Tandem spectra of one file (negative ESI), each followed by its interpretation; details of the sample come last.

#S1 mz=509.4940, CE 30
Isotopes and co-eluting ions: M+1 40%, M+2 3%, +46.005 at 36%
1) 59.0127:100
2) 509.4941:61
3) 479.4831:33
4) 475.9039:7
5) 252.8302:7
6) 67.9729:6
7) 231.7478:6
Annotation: Tentative composition C33H65O3-. A better scan would help confirm this. RT 13.8 min.

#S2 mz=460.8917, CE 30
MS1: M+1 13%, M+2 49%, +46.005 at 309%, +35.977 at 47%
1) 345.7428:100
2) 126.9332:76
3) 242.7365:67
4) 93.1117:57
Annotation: Likely inorganic or metal-containing ion. (p = 0.65). RT 13.7 min.

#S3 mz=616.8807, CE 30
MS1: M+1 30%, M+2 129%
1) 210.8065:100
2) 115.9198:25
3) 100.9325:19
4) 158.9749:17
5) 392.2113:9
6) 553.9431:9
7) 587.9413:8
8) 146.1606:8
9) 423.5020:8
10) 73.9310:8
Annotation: Likely inorganic or metal-containing ion. (p = 0.65). RT 13.9 min.

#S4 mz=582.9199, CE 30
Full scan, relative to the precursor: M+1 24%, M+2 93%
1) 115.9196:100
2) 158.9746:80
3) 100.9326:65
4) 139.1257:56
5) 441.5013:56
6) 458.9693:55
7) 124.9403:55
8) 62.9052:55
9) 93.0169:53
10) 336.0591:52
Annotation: Likely inorganic or metal-containing ion. (p = 0.65). RT 13.8 min.

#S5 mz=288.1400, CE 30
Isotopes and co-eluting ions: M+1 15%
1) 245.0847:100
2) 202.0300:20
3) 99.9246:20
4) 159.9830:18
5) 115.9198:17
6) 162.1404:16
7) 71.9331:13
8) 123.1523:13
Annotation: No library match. Tentative formulas, best first: C20H18NO- 0.46. RT 13.8 min.

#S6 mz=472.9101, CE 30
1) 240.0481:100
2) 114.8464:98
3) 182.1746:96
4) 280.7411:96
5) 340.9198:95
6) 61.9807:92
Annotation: Likely inorganic or metal-containing ion. (p = 0.65) The spectrum may be mixed. RT 13.9 min.

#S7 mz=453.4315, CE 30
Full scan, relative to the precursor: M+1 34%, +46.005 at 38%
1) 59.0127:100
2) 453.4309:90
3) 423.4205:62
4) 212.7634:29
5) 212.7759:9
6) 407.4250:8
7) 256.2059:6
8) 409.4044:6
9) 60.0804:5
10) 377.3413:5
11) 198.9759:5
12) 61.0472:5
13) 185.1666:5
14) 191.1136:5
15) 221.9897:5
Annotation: Ion formula C29H57O3-; adduct and structure open. RT 13.8 min.

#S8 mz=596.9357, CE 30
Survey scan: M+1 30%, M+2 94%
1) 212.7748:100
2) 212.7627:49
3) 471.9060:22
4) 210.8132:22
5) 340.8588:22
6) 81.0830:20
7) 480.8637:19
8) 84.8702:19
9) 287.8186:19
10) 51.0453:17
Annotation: Likely inorganic or metal-containing ion. (p = 0.65). RT 13.7 min.

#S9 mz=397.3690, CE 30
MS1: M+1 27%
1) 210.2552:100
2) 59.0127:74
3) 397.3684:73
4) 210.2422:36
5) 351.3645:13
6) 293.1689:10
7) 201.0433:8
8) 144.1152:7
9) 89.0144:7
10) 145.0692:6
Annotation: Ion formula C25H49O3-; adduct and structure open. RT 13.9 min.

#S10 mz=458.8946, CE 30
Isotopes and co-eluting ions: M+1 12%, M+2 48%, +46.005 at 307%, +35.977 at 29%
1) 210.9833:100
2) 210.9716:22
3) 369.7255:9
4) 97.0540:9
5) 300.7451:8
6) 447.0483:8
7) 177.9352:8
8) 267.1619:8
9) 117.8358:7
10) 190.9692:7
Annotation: Likely inorganic or metal-containing ion. (p = 0.65). RT 13.8 min.

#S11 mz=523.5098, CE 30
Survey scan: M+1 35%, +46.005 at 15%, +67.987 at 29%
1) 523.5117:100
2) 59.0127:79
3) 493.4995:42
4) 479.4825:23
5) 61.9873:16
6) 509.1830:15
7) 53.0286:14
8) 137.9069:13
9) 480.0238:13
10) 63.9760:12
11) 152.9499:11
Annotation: Ion formula C34H67O3-; adduct and structure open. RT 13.8 min.

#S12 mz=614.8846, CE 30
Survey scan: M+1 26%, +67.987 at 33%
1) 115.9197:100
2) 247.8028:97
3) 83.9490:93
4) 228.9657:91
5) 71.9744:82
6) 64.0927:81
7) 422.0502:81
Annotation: Likely inorganic or metal-containing ion. (p = 0.65). RT 13.8 min.

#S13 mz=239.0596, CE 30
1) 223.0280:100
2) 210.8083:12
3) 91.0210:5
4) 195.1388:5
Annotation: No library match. Tentative formulas, best first: C11H12ClN2O2- 0.47; C8H15O6S- 0.13. RT 13.8 min.

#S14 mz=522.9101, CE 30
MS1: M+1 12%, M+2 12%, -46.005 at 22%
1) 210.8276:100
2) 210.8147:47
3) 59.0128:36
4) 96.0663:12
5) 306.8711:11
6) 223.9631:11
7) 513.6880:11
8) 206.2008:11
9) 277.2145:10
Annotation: Likely inorganic or metal-containing ion. (p = 0.65). RT 13.8 min.

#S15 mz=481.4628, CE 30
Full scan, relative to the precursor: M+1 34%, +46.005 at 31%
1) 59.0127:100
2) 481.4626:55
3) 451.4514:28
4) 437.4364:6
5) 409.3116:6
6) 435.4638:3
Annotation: Ion formula C31H61O3-; adduct and structure open. RT 13.8 min.

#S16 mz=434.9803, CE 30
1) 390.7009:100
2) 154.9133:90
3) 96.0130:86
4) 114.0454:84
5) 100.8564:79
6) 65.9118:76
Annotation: Likely inorganic or metal-containing ion. (p = 0.65). RT 13.8 min.

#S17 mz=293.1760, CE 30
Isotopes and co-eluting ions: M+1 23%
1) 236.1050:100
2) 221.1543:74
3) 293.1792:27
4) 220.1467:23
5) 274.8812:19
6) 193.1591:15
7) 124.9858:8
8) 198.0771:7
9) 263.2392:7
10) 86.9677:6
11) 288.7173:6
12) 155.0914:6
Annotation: Tentatively CC(C)(C)C1=CC(O)(CCC(=O)O)C=C(C(C)(C)C)C1=O or a related isomer (C17H26O4, [M-H]-). (p = 0.50). RT 13.8 min.
Structure candidates for C17H26O4 [M-H]-, most likely first: CC(C)(C)C1=CC(O)(CCC(=O)O)C=C(C(C)(C)C)C1=O: 0.33; 2-(3,5-ditert-butyl-4-hydroxyphenoxy)propanoic acid, CC(Oc1cc(C(C)(C)C)c(O)c(C(C)(C)C)c1)C(=O)O: 0.10; not listed: 0.57
Peaks: 236.1050: C13H16O4-•; 221.1543: C14H21O2- (loss of C3H4O2); 220.1467: C14H20O2-•; 193.1591: C13H21O- (loss of C4H4O3)

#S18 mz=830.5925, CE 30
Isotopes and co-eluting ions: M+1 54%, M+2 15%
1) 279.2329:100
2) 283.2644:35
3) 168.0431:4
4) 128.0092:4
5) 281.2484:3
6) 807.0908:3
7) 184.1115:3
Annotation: Tentatively the lipid PC 36:2 (C44H84NO8P, [M+HCOO]-). A better scan would help confirm this. (p = 0.70). RT 13.8 min.
Peaks: 283.2644: C18H35O2-; 279.2329: C18H31O2-

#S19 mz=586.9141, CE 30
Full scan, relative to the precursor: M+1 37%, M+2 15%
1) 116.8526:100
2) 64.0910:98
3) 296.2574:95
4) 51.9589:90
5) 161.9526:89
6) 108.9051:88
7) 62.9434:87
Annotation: Likely inorganic or metal-containing ion. (p = 0.65). RT 13.8 min.

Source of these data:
Mass spectrometer: Thermo Q Exactive HF-X Orbitrap
Sample metadata: method: reversed phase C30, polarity switching; run type: pooled QC; material: Blood (plasma); sample source: Plasma VLDL Fraction; chromatography: Reversed phase; Thermo Accucore C30 (150 x 2.1 mm, 2.6 µm)
Title: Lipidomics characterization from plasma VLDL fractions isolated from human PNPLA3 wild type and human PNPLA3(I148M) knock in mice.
